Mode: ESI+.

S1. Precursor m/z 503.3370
163.1484 10 C12H19+
173.1328 12 C13H17+
177.1638 10 C13H21+
189.1640 10 C14H21+
191.1435 11 C13H19O+
203.1796 100 C15H23+
393.3150 16 C28H41O+
411.3264 21 C28H43O2+
439.3211 36 C29H43O3+
457.3313 58 C29H45O4+
Result: [M+H]+ of C30H46O6; probably Medicagenic acid, CC1(C)CCC2(C(=O)O)CCC3(C)C(=CCC4C5(C)CC(O)C(O)C(C)(C(=O)O)C5CCC43C)C2C1 or a near isomer. (p = 0.82). RT = 6.9 min.
Chance of each structure for C30H46O6 [M+H]+: 0.30 Medicagenic acid, CC1(C)CCC2(C(=O)O)CCC3(C)C(=CCC4C5(C)CC(O)C(O)C(C)(C(=O)O)C5CCC43C)C2C1 | 0.70 none of these

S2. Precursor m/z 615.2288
71.0499 14 C4H7O+
83.0497 7 C5H7O+
85.0290 29 C4H5O2+
111.0446 5 C6H7O2+
117.0550 3
129.0549 13 C6H9O3+
145.0282 5 C9H5O2+
147.0652 4 C6H11O4+
177.0548 100 C10H9O3+
323.1138 4
Result: Ion formula probably C28H39O15+. This ion alone may not settle the call. (p = 0.71). RT = 6.5 min

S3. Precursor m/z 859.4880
158.9967 9
275.0442 20
293.0547 43
317.1789 100
335.1895 25
359.1893 50
389.2002 16
535.2591 17
553.2689 82
813.4828 12 C41H76NaO10P2+
Result: Ion formula probably C42H78NaO12P2+. This ion alone may not settle the call. (p = 0.62). RT = 8.4 min

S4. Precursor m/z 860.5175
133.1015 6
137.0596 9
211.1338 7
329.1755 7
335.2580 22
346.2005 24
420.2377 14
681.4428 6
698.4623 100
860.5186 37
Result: Low-mass fragments fit 133.1015 C10H13+. RT = 7.3 min

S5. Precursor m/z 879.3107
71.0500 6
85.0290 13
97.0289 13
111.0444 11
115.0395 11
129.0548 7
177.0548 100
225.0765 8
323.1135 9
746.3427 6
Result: Low-mass fragments fit 129.0548 C6H9O3+, 115.0395 C5H7O3+, 111.0444 C6H7O2+, 97.0289 C5H5O2+, 85.0290 C4H5O2+, 71.0500 C4H7O+. RT = 6.6 min

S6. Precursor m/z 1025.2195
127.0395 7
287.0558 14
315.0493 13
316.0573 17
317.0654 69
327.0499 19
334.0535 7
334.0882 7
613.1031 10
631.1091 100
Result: Low-mass fragments fit 127.0395 C6H7O3+. RT = 6.3 min

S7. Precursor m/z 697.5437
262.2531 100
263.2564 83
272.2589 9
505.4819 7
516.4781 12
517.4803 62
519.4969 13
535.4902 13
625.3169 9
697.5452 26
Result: Ion formula C40H74NO8+; adduct and structure open. What was isolated is the M+1 isotope of that ion. RT = 7.5 min

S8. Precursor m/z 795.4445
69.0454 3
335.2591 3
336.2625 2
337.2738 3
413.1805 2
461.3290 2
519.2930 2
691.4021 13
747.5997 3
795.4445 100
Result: Low-mass fragments fit 69.0454 C3H5N2+. RT = 8.3 min

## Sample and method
Source: Celosia argentea
Acquired on: Orbitrap Fusion
Sample: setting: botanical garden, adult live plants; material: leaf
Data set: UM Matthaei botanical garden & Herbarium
Keywords: Plant peptides
